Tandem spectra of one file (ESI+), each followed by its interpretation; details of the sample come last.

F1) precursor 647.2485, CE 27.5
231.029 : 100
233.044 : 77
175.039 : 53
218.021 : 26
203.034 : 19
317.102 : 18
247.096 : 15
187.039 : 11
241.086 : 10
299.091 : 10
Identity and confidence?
Tentative formulas, best first: C36H39O11+ (93% of fragment height). If right, neutral C36H38O11, [M+H]+. Assuming C36H39O11+: peaks explained: 317.102 C17H17O6+, 299.091 C17H15O5+, 247.096 C14H15O4+, 241.086 C15H13O3+, 233.044 C12H9O5+, 231.029 C12H7O5+, 203.034 C11H7O4+, 187.039 C11H7O3+, 175.039 C10H7O3+. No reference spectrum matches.

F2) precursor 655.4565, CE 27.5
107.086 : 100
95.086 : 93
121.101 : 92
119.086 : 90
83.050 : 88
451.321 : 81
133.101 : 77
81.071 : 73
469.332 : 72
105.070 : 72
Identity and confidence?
Likely formula C40H62O7 ([M+H]+, ion C40H63O7+). Estimated probability 0.82.
Assigned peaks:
- 81.071 C6H9+
- 83.050 C5H7O+
- 95.086 C7H11+
- 105.070 C8H9+
- 107.086 C8H11+
- 119.086 C9H11+
- 121.101 C9H13+
- 133.101 C10H13+
- 451.321 C30H43O3+
- 469.332 C30H45O4+

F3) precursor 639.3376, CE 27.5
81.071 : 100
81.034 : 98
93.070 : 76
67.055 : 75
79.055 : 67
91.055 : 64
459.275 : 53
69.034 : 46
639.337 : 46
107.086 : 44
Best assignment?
Precursor loses C6H12O6 to 459.275. Fragments with one fitting formula: 107.086 C8H11+, 93.070 C7H9+, 91.055 C7H7+. Often a marker: 91.055 (benzyl or tropylium); isomers are possible. Formula: undetermined. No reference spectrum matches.

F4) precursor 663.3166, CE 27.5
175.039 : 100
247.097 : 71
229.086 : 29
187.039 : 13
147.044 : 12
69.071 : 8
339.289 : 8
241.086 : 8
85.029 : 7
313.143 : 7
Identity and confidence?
Tentative formulas, best first: C38H47O10+ (81% of fragment height). If right, neutral C38H46O10, [M+H]+. Assuming C38H47O10+: assigned ions: 313.143 C19H21O4+, 247.097 C14H15O4+, 241.086 C15H13O3+, 229.086 C14H13O3+, 187.039 C11H7O3+, 175.039 C10H7O3+, 147.044 C9H7O2+, 85.029 C4H5O2+, 69.071 C5H9+. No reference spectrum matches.

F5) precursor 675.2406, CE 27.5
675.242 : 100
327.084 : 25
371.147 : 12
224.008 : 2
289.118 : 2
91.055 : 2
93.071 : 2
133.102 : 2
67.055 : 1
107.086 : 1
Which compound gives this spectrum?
Fragments with one fitting formula: 133.102 C10H13+, 107.086 C8H11+. Formula: undetermined. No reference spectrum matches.

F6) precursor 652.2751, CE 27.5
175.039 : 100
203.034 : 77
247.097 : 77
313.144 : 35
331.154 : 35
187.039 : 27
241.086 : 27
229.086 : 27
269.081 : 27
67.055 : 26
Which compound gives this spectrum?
Tentative formulas, best first: C35H42NO11+ (91% of fragment height). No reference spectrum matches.

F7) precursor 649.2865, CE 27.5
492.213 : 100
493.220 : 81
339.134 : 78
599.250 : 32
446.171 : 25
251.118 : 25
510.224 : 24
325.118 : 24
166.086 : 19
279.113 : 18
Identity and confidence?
Fragments with one fitting formula: 166.086 C9H12NO2+. Formula: undetermined. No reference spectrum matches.

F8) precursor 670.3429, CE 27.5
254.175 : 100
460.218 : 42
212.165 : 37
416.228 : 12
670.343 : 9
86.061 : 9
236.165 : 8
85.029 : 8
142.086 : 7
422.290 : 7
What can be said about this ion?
Tentative formulas, best first: C33H52NO13+ (80% of fragment height). Assuming C33H52NO13+: main product ions: 460.218 C21H34NO10+, 422.290 C24H40NO5+, 416.228 C20H34NO8+, 254.175 C14H24NO3+, 236.165 C14H22NO2+, 212.165 C12H22NO2+, 85.029 C4H5O2+. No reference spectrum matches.

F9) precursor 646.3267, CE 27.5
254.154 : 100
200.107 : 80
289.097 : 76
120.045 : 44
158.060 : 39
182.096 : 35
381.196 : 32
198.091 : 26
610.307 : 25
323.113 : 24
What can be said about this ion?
Precursor loses 2 H2O to 610.307. Tentative formulas, best first: C31H54NO9P2+ (100% of fragment height). If right, neutral C31H53NO9P2, [M+H]+. Assuming C31H54NO9P2+: fragment formulas: 610.307 C31H50NO7P2+, 381.196 C17H35O5P2+, 289.097 C9H23O6P2+, 254.154 C17H20NO+, 200.107 C13H14NO+, 198.091 C13H12NO+, 182.096 C13H12N+, 158.060 C10H8NO+, 120.045 C7H6NO+. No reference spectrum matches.

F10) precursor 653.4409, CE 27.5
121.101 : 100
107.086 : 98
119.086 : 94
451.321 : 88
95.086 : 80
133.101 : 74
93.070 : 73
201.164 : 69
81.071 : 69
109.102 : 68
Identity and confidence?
Ion formula probably C40H61O7+. Estimated probability 0.86.
Assigned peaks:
- 81.071 C6H9+
- 93.070 C7H9+
- 95.086 C7H11+
- 107.086 C8H11+
- 109.102 C8H13+
- 119.086 C9H11+
- 121.101 C9H13+
- 133.101 C10H13+
- 201.164 C15H21+
- 451.321 C30H43O3+

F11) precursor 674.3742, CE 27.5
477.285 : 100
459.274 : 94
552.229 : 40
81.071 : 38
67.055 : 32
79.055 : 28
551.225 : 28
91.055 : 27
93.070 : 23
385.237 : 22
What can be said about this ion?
Likely formula C33H52O13 ([M+NH4]+, ion C33H56NO13+). Estimated probability 0.75.
Assigned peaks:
- 67.055 C5H7+
- 79.055 C6H7+
- 81.071 C6H9+
- 91.055 C7H7+
- 93.070 C7H9+
- 477.285 C27H41O7+

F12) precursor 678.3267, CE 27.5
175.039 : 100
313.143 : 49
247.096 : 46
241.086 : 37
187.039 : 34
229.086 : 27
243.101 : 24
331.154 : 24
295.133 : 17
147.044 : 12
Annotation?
Tentative formulas, best first: C38H48NO10+ (90% of fragment height). If right, neutral C38H47NO10, [M+H]+. Assuming C38H48NO10+: main product ions: 331.154 C19H23O5+, 313.143 C19H21O4+, 295.133 C19H19O3+, 247.096 C14H15O4+, 243.101 C15H15O3+, 241.086 C15H13O3+, 229.086 C14H13O3+, 187.039 C11H7O3+, 175.039 C10H7O3+, 147.044 C9H7O2+. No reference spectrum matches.

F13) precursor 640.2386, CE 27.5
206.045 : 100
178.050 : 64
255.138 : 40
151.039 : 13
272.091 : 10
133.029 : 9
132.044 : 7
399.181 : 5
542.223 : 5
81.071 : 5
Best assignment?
Ion formula probably C33H38NO12+. Estimated probability 0.57.
Assigned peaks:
- 81.071 C6H9+
- 132.044 C8H6NO+
- 133.029 C8H5O2+
- 151.039 C8H7O3+
- 178.050 C9H8NO3+
- 206.045 C10H8NO4+
- 255.138 C17H19O2+
- 272.091 C15H14NO4+
- 399.181 C23H27O6+

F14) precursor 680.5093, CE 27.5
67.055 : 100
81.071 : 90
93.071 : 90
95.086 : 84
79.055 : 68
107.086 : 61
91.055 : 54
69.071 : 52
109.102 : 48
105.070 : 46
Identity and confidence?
Ion formula probably C39H70NO8+.
Assigned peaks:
- 67.055 C5H7+
- 69.071 C5H9+
- 79.055 C6H7+
- 81.071 C6H9+
- 91.055 C7H7+
- 93.071 C7H9+
- 95.086 C7H11+
- 105.070 C8H9+
- 107.086 C8H11+
- 109.102 C8H13+

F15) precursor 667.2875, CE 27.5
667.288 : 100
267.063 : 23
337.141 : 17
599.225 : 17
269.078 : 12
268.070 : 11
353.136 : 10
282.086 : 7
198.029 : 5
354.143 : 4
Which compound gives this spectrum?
Precursor loses C5H8 to 599.225. Tentative formulas, best first: C38H44NaO9+ (93% of fragment height). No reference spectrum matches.

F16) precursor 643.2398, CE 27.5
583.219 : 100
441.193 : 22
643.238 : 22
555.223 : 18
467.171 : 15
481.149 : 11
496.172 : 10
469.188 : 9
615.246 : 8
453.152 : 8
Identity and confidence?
Ion formula probably C34H35N4O9+. Estimated probability 0.81.
Assigned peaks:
- 441.193 C26H25N4O3+
- 469.188 C27H25N4O4+
- 496.172 C25H26N3O8+
- 555.223 C31H31N4O6+ (C3H4O3 lost)
- 583.219 C32H31N4O7+ (C2H4O2 lost)
- 615.246 C33H35N4O8+ (CO lost)
- 643.238 precursor

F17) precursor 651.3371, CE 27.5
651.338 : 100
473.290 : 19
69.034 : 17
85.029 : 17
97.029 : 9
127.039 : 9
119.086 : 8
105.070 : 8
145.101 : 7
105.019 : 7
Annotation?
Fragments with one fitting formula: 145.101 C11H13+, 127.039 C6H7O3+, 119.086 C9H11+, 105.070 C8H9+, 105.019 C3H5O4+, 97.029 C5H5O2+. Formula: undetermined. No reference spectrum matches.

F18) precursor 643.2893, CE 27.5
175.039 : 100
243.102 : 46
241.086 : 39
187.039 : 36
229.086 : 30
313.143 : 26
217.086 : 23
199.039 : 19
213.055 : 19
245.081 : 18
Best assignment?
Tentative formulas, best first: C38H43O9+ (100% of fragment height). If right, neutral C38H42O9, [M+H]+. Assuming C38H43O9+: fragments: 313.143 C19H21O4+, 245.081 C14H13O4+, 243.102 C15H15O3+, 241.086 C15H13O3+, 229.086 C14H13O3+, 217.086 C13H13O3+, 213.055 C13H9O3+, 199.039 C12H7O3+, 187.039 C11H7O3+, 175.039 C10H7O3+. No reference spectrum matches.

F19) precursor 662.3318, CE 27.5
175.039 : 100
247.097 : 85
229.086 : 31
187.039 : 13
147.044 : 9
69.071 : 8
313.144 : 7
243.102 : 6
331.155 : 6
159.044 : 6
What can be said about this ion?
Tentative formulas, best first: C38H48NO9+ (78% of fragment height). If right, neutral C38H47NO9, [M+H]+. Assuming C38H48NO9+: fragments: 331.155 C19H23O5+, 313.144 C19H21O4+, 247.097 C14H15O4+, 243.102 C15H15O3+, 229.086 C14H13O3+, 187.039 C11H7O3+, 175.039 C10H7O3+, 159.044 C10H7O2+, 147.044 C9H7O2+, 69.071 C5H9+. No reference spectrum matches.

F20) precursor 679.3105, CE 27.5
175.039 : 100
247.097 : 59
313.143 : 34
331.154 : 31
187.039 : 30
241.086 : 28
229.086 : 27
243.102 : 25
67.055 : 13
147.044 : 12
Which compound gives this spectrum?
Tentative formulas, best first: C38H47O11+ (89% of fragment height); C31H52O14P+ (89% of fragment height). If right, neutral C38H46O11, [M+H]+. Assuming C38H47O11+: main product ions: 331.154 C19H23O5+, 313.143 C19H21O4+, 247.097 C14H15O4+, 243.102 C15H15O3+, 241.086 C15H13O3+, 229.086 C14H13O3+, 187.039 C11H7O3+, 175.039 C10H7O3+, 147.044 C9H7O2+, 67.055 C5H7+. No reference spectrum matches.

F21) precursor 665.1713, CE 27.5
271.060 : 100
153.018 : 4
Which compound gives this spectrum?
[M+H]+ of C30H32O17; a weak lead is Apigenin 7-(6''-malonylneohesperidoside), CC1OC(OC2C(Oc3cc(O)c4c(=O)cc(-c5ccc(O)cc5)oc4c3)OC(COC(=O)CC(=O)O)C(O)C2O)C(O)C(O)C1O or something close to it. Class: Flavonoids. Estimated probability 0.52.
Possible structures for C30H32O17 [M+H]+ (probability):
- 0.29 Apigenin 7-(6''-malonylneohesperidoside), CC1OC(OC2C(Oc3cc(O)c4c(=O)cc(-c5ccc(O)cc5)oc4c3)OC(COC(=O)CC(=O)O)C(O)C2O)C(O)C(O)C1O
- 0.71 something else
Assigned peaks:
- 153.018 C7H5O4+
- 271.060 C15H11O5+

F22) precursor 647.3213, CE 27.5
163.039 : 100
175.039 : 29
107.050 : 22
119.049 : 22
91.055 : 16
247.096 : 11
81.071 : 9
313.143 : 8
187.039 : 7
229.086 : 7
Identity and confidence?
Ion formula probably C38H47O9+. Estimated probability 0.60.
Assigned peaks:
- 81.071 C6H9+
- 91.055 C7H7+
- 107.050 C7H7O+
- 119.049 C8H7O+
- 163.039 C9H7O3+
- 175.039 C10H7O3+
- 187.039 C11H7O3+
- 229.086 C14H13O3+
- 247.096 C14H15O4+
- 313.143 C19H21O4+

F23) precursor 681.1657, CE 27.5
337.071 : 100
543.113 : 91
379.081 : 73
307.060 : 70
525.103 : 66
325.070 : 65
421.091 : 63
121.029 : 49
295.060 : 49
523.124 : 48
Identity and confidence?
Formula: undetermined. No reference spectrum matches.

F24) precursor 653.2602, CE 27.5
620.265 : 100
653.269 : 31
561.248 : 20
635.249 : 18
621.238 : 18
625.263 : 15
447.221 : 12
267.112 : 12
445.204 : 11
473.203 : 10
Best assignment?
Tentative formulas, best first: C36H37N4O8+ (70% of fragment height). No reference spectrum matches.

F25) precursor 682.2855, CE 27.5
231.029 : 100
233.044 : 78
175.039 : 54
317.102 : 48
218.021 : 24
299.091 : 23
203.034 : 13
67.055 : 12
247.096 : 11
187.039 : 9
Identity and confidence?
Tentative formulas, best first: C36H44NO12+ (92% of fragment height). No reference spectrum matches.

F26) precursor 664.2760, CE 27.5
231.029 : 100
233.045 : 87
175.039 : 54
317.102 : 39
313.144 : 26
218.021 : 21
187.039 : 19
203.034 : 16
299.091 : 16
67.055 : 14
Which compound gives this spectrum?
Tentative formulas, best first: C36H42NO11+ (87% of fragment height). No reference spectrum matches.

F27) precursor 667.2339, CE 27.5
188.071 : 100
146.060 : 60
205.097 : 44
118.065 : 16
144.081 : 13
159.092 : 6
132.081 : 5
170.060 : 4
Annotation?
Tentative formulas, best first: C30H39N2O15+ (95% of fragment height). Assuming C30H39N2O15+: main product ions: 205.097 C11H13N2O2+, 188.071 C11H10NO2+, 170.060 C11H8NO+, 159.092 C10H11N2+, 146.060 C9H8NO+, 144.081 C10H10N+, 132.081 C9H10N+, 118.065 C8H8N+. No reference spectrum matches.

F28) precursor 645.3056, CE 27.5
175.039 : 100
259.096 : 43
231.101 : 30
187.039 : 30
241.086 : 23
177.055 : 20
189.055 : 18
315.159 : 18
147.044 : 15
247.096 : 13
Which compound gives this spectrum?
Tentative formulas, best first: C38H45O9+ (89% of fragment height). If right, neutral C38H44O9, [M+H]+. Assuming C38H45O9+: main product ions: 315.159 C19H23O4+, 259.096 C15H15O4+, 247.096 C14H15O4+, 241.086 C15H13O3+, 231.101 C14H15O3+, 189.055 C11H9O3+, 187.039 C11H7O3+, 177.055 C10H9O3+, 175.039 C10H7O3+, 147.044 C9H7O2+. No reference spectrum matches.

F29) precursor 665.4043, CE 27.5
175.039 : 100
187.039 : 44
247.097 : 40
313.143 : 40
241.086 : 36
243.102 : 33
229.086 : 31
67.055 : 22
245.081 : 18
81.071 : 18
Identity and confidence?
Ion formula probably C40H57O8+. Estimated probability 0.63.
Assigned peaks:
- 67.055 C5H7+
- 81.071 C6H9+
- 175.039 C10H7O3+
- 187.039 C11H7O3+
- 229.086 C14H13O3+
- 241.086 C15H13O3+
- 243.102 C15H15O3+
- 245.081 C14H13O4+
- 247.097 C14H15O4+
- 313.143 C19H21O4+

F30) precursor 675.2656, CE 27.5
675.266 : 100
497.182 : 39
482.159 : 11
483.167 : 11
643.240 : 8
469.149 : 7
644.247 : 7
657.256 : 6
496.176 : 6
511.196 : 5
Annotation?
Precursor loses H2O to 657.256, CH4O to 643.240. Tentative formulas, best first: C33H41F2N4O7S+ (100% of fragment height); C35H39N4O10+ (93% of fragment height). If right, neutral C33H40F2N4O7S, [M+H]+. Assuming C33H41F2N4O7S+: fragments: 657.256 C33H39F2N4O6S+, 643.240 C32H37F2N4O6S+, 482.159 C30H25FNO2S+. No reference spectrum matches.

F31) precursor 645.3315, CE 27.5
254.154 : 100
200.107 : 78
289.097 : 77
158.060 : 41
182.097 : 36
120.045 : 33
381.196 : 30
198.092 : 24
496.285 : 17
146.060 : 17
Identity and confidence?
Tentative formulas, best first: C41H45N2O5+ (97% of fragment height). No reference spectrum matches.

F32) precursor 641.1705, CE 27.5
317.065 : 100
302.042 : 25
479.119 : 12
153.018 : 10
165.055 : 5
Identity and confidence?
Likely formula C28H32O17 ([M+H]+, ion C28H33O17+). Class: Flavonoids. Estimated probability 0.97.
Possible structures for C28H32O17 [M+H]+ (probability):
- 0.30 Isorhamnetin 3-gentiobioside, COc1cc(-c2oc3cc(O)cc(O)c3c(=O)c2OC2OC(COC3OC(CO)C(O)C(O)C3O)C(O)C(O)C2O)ccc1O
- 0.09 Isorhamnetin 3-sophoroside, COc1cc(-c2oc3cc(O)cc(O)c3c(=O)c2OC2OC(CO)C(O)C(O)C2OC2OC(CO)C(O)C(O)C2O)ccc1O
- 0.03 RH-Mpap, COc1cc(O)c2c(=O)c(OC3OC(CO)C(O)C(O)C3OC3OC(CO)C(O)C(O)C3O)c(-c3ccc(O)c(O)c3)oc2c1
- 0.58 something else
Assigned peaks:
- 153.018 C7H5O4+
- 165.055 C9H9O3+
- 302.042 C15H10O7+•
- 317.065 C16H13O7+
- 479.119 C22H23O12+

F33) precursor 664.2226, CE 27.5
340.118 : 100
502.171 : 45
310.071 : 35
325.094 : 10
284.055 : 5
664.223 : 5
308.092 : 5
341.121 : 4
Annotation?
Precursor loses C6H10O5 to 502.171, C12H20O10 to 340.118. Formula: undetermined. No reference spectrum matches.

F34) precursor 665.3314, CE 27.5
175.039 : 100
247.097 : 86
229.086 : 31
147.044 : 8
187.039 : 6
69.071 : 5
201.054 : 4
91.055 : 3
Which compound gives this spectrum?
Tentative formulas, best first: C38H49O10+ (88% of fragment height). If right, neutral C38H48O10, [M+H]+. Assuming C38H49O10+: main product ions: 247.097 C14H15O4+, 229.086 C14H13O3+, 201.054 C12H9O3+, 187.039 C11H7O3+, 175.039 C10H7O3+, 147.044 C9H7O2+, 69.071 C5H9+. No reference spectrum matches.

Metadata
Study organism: Citrus trifoliata
Instrument: Q Exactive
Study: Reference metabolome of Citrus trifoliata, several tissues, redundant spectra removed
